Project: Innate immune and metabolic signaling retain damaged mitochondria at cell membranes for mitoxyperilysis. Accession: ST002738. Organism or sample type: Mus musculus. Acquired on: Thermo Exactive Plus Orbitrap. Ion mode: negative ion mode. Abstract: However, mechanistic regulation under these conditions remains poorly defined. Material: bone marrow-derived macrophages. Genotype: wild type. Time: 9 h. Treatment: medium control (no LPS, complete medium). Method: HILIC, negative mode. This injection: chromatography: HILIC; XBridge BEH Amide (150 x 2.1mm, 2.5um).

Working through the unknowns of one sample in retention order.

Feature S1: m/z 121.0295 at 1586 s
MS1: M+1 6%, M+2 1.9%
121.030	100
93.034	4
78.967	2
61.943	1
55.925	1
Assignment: The ion is C7H5O2-.

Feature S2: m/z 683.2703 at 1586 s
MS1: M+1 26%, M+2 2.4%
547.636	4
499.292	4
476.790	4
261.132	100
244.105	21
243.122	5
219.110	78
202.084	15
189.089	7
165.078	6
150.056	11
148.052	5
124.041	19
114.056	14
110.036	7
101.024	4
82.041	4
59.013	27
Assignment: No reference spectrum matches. No formula scored well. Fragments with one fitting formula: 124.041 C6H6NO2-, 114.056 C5H8NO2-, 110.036 C4H4N3O-.

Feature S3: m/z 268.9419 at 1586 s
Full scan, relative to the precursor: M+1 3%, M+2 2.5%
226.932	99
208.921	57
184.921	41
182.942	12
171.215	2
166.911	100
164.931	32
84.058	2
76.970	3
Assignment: Likely inorganic or metal-containing ion. Confidence 0.80.

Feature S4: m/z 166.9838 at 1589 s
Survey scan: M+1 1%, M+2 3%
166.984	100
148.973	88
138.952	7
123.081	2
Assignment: Reads as iron adduct ion (FeC3H11O2S-). A better scan would help confirm this. Confidence 0.80.

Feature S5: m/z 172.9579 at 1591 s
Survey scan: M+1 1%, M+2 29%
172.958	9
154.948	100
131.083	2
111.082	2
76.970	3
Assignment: Likely inorganic or metal-containing ion. Confidence 0.80.

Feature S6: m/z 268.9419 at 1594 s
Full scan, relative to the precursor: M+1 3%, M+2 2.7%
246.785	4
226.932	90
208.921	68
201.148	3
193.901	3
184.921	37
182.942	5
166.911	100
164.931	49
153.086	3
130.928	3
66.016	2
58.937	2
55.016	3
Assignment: Likely inorganic or metal-containing ion. Confidence 0.80.

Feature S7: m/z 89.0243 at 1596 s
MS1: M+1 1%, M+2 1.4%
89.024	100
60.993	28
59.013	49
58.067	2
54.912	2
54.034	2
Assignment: Peaks explained: 60.993 CHO3-, 59.013 C2H3O2-. Ion formula probably C3H5O3-. Confidence 0.54.

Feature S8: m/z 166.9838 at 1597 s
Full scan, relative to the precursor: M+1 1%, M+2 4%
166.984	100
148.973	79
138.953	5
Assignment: Reads as iron adduct ion (FeC3H11O2S-). Confidence 0.82.
